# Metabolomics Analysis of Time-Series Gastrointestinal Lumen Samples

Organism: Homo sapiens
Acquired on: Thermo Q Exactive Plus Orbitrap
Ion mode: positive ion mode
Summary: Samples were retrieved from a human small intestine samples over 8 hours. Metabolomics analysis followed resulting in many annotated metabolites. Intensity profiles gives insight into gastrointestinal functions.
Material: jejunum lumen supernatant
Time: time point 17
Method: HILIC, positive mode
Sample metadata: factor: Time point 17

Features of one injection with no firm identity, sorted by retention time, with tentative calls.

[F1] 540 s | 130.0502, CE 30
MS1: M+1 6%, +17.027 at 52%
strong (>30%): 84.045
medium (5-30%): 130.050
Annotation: Likely formula C5H7NO3 ([M+H]+, ion C5H8NO3+).
Candidates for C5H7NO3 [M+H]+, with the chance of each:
  Pyroglutamic acid, O=C1CCC(C(=O)O)N1 (0.27)
  2-methylidene-1,3-oxazolidine-4-carboxylic acid, C=C1NC(C(=O)O)CO1 (0.08)
  6-oxa-1-azabicyclo[3.1.0]hexane-2-carboxylic acid, O=C(O)C1CCC2ON21 (0.05)
  something else (0.60)
Peak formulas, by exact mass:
  m/z 84.045 C4H6NO+ loss of CH2O2
  m/z 130.050 C5H8NO3+ precursor

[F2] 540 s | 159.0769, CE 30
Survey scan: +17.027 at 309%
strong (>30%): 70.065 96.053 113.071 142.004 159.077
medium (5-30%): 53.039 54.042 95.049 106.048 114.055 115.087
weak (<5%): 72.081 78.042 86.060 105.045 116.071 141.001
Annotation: Likely formula C6H10N2O3 ([M+H]+, ion C6H11N2O3+). Likely class: Carboxylic acids and derivatives.
Candidates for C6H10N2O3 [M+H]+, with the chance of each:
  NC(CCCN=C=O)C(=O)O (in silico) (0.09)
  2-oxo-1,3-diazepane-4-carboxylic acid, O=C1NCCCC(C(=O)O)N1 (0.07)
  something else (0.84)
Peak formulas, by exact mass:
  m/z 53.039 C4H5+
  m/z 70.065 C4H8N+ loss of C2H3NO3
  m/z 72.081 C4H10N+ loss of C2HNO3
  m/z 113.071 C5H9N2O+ loss of CH2O2
  m/z 114.055 C5H8NO2+ loss of CH3NO
  m/z 115.087 C5H11N2O+ loss of CO2
  m/z 116.071 C5H10NO2+ loss of HNCO
  m/z 159.077 C6H11N2O3+ precursor

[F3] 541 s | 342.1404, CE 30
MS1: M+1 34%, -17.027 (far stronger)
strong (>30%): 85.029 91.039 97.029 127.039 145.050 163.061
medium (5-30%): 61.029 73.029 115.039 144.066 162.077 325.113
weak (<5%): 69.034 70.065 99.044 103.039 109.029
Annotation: Small ions: 163.061 C6H11O5+, 162.077 C6H12NO4+, 145.050 C6H9O4+, 144.066 C6H10NO3+, 127.039 C6H7O3+, 115.039 C5H7O3+, 97.029 C5H5O2+, 91.039 C3H7O3+, 85.029 C4H5O2+, 73.029 C3H5O2+, 61.029 C2H5O2+. Formula: undetermined. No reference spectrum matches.

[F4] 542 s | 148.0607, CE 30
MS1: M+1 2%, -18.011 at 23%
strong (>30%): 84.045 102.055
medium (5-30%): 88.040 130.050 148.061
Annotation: [M+H]+ of C5H9NO4; best candidate, uncertain: glutamic acid, NC(CCC(=O)O)C(=O)O. Likely class: Carboxylic acids and derivatives.
Candidates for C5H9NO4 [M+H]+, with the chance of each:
  glutamic acid, NC(CCC(=O)O)C(=O)O (0.51)
  CC(N)(CC(=O)O)C(=O)O (0.08)
  3-Aminopentanedioic acid, NC(CC(=O)O)CC(=O)O (0.07)
  N-methyl-d-aspartic acid, CNC(CC(=O)O)C(=O)O (0.03)
  something else (0.31)
Peak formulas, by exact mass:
  m/z 84.045 C4H6NO+ loss of CH2O2 + H2O
  m/z 88.040 C3H6NO2+ loss of C2H4O2
  m/z 102.055 C4H8NO2+ loss of CH2O2
  m/z 130.050 C5H8NO3+ loss of H2O
  m/z 148.061 C5H10NO4+ precursor

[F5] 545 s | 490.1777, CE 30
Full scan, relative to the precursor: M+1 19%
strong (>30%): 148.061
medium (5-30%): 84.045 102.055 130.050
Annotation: Likely magnesium adduct ion: MgC17H30N4O11+.

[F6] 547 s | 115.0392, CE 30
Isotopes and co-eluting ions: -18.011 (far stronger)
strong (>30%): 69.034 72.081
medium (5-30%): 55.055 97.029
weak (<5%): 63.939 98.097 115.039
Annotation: The ion is C5H7O3+.
Peak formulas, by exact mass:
  m/z 69.034 C4H5O+ loss of CH2O2
  m/z 97.029 C5H5O2+ loss of H2O
  m/z 115.039 C5H7O3+ precursor

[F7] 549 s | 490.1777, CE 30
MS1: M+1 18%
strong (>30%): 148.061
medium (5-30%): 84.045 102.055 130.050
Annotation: Likely magnesium adduct ion: MgC17H30N4O11+.

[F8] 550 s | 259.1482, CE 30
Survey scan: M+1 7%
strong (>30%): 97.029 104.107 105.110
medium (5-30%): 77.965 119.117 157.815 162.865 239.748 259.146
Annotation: Small ions: 104.107 C5H14NO+, 97.029 C5H5O2+. Formula: undetermined. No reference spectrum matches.

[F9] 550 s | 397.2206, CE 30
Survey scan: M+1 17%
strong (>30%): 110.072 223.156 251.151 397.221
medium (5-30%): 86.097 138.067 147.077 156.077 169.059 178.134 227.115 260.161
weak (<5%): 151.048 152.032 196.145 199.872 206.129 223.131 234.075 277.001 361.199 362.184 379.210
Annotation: Tentatively CC(C)CC(NC(=O)C(N)Cc1cnc[nH]1)C(=O)NC(CCC(N)=O)C(=O)O or a related isomer (C17H28N6O5, [M+H]+). Likely class: Polypeptides.
Candidates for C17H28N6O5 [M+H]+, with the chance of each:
  CC(C)CC(NC(=O)C(N)Cc1cnc[nH]1)C(=O)NC(CCC(N)=O)C(=O)O (0.10)
  CCC(C)C(NC(=O)C(N)Cc1cnc[nH]1)C(=O)NC(CCC(N)=O)C(=O)O (0.04)
  something else (0.86)
Peak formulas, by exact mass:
  m/z 86.097 C5H12N+
  m/z 110.072 C5H8N3+
  m/z 138.067 C6H8N3O+
  m/z 147.077 C5H11N2O3+
  m/z 156.077 C6H10N3O2+
  m/z 178.134 C10H16N3+
  m/z 223.156 C11H19N4O+
  m/z 251.151 C12H19N4O2+
  m/z 260.161 C11H22N3O4+
  m/z 397.221 C17H29N6O5+ precursor

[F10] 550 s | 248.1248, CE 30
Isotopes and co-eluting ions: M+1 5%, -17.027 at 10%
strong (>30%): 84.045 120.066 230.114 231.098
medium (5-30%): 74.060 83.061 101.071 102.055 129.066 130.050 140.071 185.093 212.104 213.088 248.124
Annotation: Tentatively Glutaminyl-threonine, CC(O)C(NC(=O)C(N)CCC(N)=O)C(=O)O or a related isomer (C9H17N3O5, [M+H]+). Likely class: Carboxylic acids and derivatives.
Candidates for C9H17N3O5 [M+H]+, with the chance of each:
  Glutaminyl-threonine, CC(O)C(NC(=O)C(N)CCC(N)=O)C(=O)O (0.59)
  something else (0.41)
Peak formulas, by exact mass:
  m/z 74.060 C3H8NO+
  m/z 83.061 C4H7N2+
  m/z 84.045 C4H6NO+
  m/z 101.071 C4H9N2O+
  m/z 102.055 C4H8NO2+
  m/z 120.066 C4H10NO3+
  m/z 129.066 C5H9N2O2+
  m/z 130.050 C5H8NO3+
  m/z 140.071 C7H10NO2+
  m/z 185.093 C8H13N2O3+ loss of CH5NO2
  m/z 212.104 C9H14N3O3+ loss of 2 H2O
  m/z 213.088 C9H13N2O4+ loss of H2O + NH3
  m/z 230.114 C9H16N3O4+ loss of H2O
  m/z 231.098 C9H15N2O5+ loss of NH3
  m/z 248.124 C9H18N3O5+ precursor

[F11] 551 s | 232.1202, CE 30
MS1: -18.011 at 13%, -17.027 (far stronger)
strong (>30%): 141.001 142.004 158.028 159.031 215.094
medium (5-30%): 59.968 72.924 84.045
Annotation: Neutral losses: NH3 to 215.094. Small ions: 84.045 C4H6NO+. Formula: undetermined. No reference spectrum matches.

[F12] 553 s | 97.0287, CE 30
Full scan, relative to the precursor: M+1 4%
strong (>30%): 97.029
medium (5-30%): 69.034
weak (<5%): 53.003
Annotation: Likely formula C5H4O2 ([M+H]+, ion C5H5O2+).
Candidates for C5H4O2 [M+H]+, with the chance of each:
  4-Pyrone, O=c1ccocc1 (0.14)
  2,5-dioxabicyclo[4.1.0]hepta-1(6),3-diene, C1=COC2=C(C2)O1 (0.05)
  something else (0.81)
Peak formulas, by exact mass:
  m/z 53.003 C3HO+ loss of C2H4O
  m/z 69.034 C4H5O+ loss of CO
  m/z 97.029 C5H5O2+ precursor

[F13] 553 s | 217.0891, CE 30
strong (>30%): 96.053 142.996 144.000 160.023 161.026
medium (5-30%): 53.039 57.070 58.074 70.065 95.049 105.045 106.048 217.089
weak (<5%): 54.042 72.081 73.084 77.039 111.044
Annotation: Likely magnesium adduct ion: MgC4H16N3O4Na+.

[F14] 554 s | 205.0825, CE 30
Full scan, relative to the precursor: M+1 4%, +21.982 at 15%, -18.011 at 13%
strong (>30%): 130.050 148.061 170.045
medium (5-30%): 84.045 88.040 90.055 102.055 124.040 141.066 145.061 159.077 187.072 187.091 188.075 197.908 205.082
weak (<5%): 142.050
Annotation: [M+H]+ of C7H12N2O5; probably glycyl-glutamate, NCC(=O)NC(CCC(=O)O)C(=O)O or a near isomer. Likely class: Carboxylic acids and derivatives.
Candidates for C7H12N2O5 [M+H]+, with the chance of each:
  glycyl-glutamate, NCC(=O)NC(CCC(=O)O)C(=O)O (0.75)
  something else (0.25)
Peak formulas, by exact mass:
  m/z 84.045 C4H6NO+
  m/z 88.040 C3H6NO2+
  m/z 90.055 C3H8NO2+
  m/z 102.055 C4H8NO2+
  m/z 124.040 C6H6NO2+ loss of CH7NO3
  m/z 130.050 C5H8NO3+ loss of C2H5NO2
  m/z 141.066 C6H9N2O2+ loss of CH2O2 + H2O
  m/z 145.061 C5H9N2O3+ loss of C2H4O2
  m/z 148.061 C5H10NO4+ loss of C2H3NO
  m/z 159.077 C6H11N2O3+ loss of CH2O2
  m/z 170.045 C7H8NO4+ loss of H2O + NH3
  m/z 187.072 C7H11N2O4+ loss of H2O
  m/z 205.082 C7H13N2O5+ precursor

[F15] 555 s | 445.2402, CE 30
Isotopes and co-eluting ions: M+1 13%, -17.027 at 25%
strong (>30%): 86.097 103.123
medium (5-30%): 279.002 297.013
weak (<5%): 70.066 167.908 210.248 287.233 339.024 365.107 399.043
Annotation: Tentative composition C18H33N6O7+. Another ion of the same compound would help confirm this.
Peak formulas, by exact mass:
  m/z 86.097 C5H12N+
  m/z 103.123 C5H15N2+

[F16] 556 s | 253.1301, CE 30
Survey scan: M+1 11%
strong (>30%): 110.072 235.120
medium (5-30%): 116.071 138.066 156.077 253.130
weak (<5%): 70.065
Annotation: Tentatively Histidylproline, NC(Cc1c[nH]cn1)C(=O)N1CCCC1C(=O)O or a related isomer (C11H16N4O3, [M+H]+). Likely class: Carboxylic acids and derivatives.
Candidates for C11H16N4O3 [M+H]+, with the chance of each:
  Histidylproline, NC(Cc1c[nH]cn1)C(=O)N1CCCC1C(=O)O (0.54)
  Pro-His, O=C(O)C(Cc1cnc[nH]1)NC(=O)C1CCCN1 (0.03)
  something else (0.43)
Peak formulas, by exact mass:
  m/z 70.065 C4H8N+
  m/z 110.072 C5H8N3+
  m/z 116.071 C5H10NO2+
  m/z 138.066 C6H8N3O+
  m/z 156.077 C6H10N3O2+ loss of C5H7NO
  m/z 235.120 C11H15N4O2+ loss of H2O
  m/z 253.130 C11H17N4O3+ precursor
